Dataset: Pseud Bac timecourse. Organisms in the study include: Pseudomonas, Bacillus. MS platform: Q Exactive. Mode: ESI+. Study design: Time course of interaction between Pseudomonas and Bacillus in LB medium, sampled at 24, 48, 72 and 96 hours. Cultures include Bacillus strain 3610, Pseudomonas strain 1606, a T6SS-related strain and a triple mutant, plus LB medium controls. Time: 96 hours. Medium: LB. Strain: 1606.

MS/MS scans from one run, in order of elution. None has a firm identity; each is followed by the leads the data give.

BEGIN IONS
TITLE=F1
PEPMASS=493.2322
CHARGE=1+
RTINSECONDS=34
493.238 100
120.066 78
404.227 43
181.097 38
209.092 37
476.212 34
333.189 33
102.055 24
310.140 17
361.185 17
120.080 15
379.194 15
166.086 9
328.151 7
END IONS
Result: By mass alone: 120.066 C4H10NO3+, 102.055 C4H8NO2+. No formula scored well. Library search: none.

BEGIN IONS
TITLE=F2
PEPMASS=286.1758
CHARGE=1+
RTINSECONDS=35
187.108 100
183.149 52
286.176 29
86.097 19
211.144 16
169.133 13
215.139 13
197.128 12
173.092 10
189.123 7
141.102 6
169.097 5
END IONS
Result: Ion formula probably C13H24N3O4+. Confidence 0.51.
Annotated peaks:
  286.176: precursor
  215.139: C10H19N2O3+ (loss of C3H5NO)
  211.144: C11H19N2O2+ (loss of C2H5NO2)
  197.128: C10H17N2O2+ (loss of C3H7NO2)
  189.123: C8H17N2O3+ (loss of C5H7NO)
  187.108: C8H15N2O3+ (loss of C5H9NO)
  183.149: C10H19N2O+
  173.092: C7H13N2O3+
  169.133: C9H17N2O+
  169.097: C8H13N2O2+
  141.102: C7H13N2O+
  86.097: C5H12N+

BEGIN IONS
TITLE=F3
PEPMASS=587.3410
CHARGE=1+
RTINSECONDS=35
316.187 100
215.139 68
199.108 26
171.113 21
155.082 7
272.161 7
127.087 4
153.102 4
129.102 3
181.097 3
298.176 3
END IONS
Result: Ion formula probably C26H47N6O9+. Confidence 0.61.
Chance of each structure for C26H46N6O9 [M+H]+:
  CC(C)CC(N)C(=O)NCC(=O)NC(C(=O)N1CCCC1C(=O)NC(C(=O)NC(C(=O)O)C(C)C)C(C)O)C(C)O (in silico) 0.09
  CCC(C)C(NC(=O)C(NC(=O)C(N)C(C)O)C(C)O)C(=O)NCC(=O)N1CCCC1C(=O)NC(C(=O)O)C(C)C (in silico) 0.03
  not listed 0.88
Annotated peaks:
  316.187: C14H26N3O5+
  272.161: C12H22N3O4+
  215.139: C10H19N2O3+
  199.108: C9H15N2O3+
  171.113: C8H15N2O2+
  155.082: C7H11N2O2+
  127.087: C6H11N2O+
